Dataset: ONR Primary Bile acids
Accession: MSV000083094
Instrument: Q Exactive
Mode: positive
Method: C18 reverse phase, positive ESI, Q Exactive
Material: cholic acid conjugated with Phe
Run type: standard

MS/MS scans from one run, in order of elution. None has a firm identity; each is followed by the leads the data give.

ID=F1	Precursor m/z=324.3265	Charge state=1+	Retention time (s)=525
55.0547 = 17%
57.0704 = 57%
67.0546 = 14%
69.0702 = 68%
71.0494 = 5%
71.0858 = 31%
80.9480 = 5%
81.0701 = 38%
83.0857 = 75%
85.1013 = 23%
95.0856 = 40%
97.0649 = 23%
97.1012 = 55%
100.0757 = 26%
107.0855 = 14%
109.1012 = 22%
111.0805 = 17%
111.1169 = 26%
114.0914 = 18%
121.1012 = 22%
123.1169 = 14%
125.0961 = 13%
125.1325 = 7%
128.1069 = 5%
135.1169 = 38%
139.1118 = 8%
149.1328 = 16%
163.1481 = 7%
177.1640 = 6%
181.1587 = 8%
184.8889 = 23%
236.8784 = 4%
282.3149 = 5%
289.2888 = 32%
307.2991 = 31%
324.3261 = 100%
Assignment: Mass differences fit NH3 to 307.2991, H2O + NH3 to 289.2888. Fragment formulas: 135.1169 C10H15+, 97.1012 C7H13+, 95.0856 C7H11+, 83.0857 C6H11+, 69.0702 C5H9+, 57.0704 C4H9+. Probably FA 21:1 amide, C21H41NO, as [M+H]+.

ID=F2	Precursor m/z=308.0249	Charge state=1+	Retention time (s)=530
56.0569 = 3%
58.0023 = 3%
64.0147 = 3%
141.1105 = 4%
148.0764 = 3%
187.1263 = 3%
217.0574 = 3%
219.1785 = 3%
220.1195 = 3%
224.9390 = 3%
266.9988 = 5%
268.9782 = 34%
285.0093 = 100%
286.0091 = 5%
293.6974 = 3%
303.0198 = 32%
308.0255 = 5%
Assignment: Likely siloxane background ion.

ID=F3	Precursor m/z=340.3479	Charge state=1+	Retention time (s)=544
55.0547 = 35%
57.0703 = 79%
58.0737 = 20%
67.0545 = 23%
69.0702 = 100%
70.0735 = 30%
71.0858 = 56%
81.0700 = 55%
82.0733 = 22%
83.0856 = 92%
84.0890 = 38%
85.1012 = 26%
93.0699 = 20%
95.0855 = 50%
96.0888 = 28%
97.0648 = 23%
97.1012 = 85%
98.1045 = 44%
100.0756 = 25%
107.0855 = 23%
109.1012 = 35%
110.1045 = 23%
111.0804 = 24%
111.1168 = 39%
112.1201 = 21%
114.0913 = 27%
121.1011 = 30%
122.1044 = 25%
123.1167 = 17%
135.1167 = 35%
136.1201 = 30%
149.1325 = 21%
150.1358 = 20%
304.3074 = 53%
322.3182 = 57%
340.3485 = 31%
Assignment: Fragments with one fitting formula: 97.1012 C7H13+, 83.0856 C6H11+, 69.0702 C5H9+.

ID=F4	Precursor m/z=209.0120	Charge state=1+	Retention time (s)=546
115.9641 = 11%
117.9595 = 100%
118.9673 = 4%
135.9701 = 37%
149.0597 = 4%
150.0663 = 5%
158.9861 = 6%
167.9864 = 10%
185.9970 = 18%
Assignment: Likely inorganic or metal-containing ion.

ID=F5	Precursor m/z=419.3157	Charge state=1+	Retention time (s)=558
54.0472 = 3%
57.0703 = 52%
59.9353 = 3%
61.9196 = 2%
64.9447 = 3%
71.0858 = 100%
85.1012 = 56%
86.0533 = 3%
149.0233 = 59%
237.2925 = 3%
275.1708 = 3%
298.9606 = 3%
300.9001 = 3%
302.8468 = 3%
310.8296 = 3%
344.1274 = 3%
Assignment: Fragments with one fitting formula: 85.1012 C6H13+, 71.0858 C5H11+, 57.0703 C4H9+. Formula candidates: C26H43O4+, score 0.72. If right, neutral C26H42O4, [M+H]+. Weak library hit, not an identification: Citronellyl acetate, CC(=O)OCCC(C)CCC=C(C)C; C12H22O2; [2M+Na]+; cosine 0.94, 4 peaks.

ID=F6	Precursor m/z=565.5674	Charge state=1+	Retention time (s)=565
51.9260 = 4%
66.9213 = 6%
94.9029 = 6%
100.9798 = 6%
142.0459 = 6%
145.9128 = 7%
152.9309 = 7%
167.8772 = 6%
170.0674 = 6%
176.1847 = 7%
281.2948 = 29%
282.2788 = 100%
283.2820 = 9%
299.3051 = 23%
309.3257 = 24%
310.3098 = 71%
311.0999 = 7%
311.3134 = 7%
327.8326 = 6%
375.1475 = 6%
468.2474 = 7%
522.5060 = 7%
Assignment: Tentative composition C36H73N2O2+. This spectrum alone may not be enough to confirm it.
Ranked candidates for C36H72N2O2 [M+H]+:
N-[2-(hexadecanoylamino)ethyl]octadecanamide, CCCCCCCCCCCCCCCCCC(=O)NCCNC(=O)CCCCCCCCCCCCCCC 0.11
CCCCCCCCCCCCCCCC(=O)NCCN(CC)C(=O)CCCCCCCCCCCCCCC (in silico) 0.05
not listed 0.84

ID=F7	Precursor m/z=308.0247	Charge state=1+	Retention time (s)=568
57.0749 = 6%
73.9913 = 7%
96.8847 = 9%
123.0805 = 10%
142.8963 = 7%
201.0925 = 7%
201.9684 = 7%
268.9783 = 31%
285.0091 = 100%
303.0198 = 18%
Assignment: Likely siloxane background ion.

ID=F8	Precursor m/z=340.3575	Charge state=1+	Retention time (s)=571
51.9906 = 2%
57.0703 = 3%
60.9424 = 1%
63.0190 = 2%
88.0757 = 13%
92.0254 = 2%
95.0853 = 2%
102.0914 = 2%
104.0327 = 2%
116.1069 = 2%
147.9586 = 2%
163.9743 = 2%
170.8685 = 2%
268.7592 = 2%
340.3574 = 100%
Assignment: C22H46NO+; most likely C22H45NO as [M+H]+. No structure assigned.
Ranked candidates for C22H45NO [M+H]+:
Docosanamide, CCCCCCCCCCCCCCCCCCCCCC(N)=O 0.29
4-octadecylmorpholine, CCCCCCCCCCCCCCCCCCN1CCOCC1 0.05
not listed 0.66

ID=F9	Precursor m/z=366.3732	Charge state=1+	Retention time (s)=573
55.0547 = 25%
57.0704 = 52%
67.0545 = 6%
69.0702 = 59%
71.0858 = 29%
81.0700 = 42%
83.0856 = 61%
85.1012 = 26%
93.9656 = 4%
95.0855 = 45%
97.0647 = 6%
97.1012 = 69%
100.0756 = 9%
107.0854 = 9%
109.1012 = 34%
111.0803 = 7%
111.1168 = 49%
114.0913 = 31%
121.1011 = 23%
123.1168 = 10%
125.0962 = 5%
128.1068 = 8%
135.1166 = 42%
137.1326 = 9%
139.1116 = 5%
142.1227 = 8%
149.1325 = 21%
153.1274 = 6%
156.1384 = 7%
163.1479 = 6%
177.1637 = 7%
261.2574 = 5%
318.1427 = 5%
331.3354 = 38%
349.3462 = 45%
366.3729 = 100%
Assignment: Mass differences fit NH3 to 349.3462, H2O + NH3 to 331.3354. C24H48NO+; most likely C24H47NO as [M+H]+. No structure assigned.

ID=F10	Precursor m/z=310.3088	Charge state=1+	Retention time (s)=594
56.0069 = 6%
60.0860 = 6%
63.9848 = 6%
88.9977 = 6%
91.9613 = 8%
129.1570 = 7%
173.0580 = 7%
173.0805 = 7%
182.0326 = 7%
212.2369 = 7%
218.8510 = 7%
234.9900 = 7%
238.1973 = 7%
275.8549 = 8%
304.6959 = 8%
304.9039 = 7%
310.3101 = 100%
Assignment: Tentative composition C20H40NO+. Possibly formed in the source.

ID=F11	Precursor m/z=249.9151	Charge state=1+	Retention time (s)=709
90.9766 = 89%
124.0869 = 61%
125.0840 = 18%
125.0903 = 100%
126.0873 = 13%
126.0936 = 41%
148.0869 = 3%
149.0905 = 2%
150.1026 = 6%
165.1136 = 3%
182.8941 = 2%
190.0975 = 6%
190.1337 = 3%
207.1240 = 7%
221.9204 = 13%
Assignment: Likely inorganic or metal-containing ion. This scan alone may not settle the call.

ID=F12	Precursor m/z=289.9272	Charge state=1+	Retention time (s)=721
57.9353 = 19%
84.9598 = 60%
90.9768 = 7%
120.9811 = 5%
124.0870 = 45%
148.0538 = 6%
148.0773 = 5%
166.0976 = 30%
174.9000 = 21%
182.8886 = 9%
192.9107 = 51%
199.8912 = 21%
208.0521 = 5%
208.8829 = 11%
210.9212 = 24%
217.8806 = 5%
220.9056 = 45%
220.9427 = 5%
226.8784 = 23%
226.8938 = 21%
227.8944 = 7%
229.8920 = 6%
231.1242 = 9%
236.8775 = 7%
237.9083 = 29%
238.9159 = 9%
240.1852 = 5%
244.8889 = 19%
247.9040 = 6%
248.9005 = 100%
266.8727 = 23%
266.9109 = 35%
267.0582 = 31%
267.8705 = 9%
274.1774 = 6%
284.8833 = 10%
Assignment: Likely inorganic or metal-containing ion.

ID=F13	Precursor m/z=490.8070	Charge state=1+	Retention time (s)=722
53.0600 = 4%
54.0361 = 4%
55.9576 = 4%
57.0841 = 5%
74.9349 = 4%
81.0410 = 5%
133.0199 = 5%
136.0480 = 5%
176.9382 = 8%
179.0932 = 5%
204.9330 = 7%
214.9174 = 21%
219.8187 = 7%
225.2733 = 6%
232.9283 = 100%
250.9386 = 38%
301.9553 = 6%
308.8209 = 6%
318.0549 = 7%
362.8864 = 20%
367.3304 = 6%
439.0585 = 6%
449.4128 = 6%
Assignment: Likely inorganic or metal-containing ion.

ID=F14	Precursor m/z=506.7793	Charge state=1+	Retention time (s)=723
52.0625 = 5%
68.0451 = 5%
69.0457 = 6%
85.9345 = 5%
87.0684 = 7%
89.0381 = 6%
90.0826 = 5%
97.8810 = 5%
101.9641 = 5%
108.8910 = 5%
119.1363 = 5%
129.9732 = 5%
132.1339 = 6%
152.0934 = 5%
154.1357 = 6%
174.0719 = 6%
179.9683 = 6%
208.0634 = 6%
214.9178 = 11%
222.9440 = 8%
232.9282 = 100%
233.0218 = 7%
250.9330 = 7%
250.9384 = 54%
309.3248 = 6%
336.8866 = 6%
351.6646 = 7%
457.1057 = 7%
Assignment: Likely inorganic or metal-containing ion. This scan alone may not settle the call.
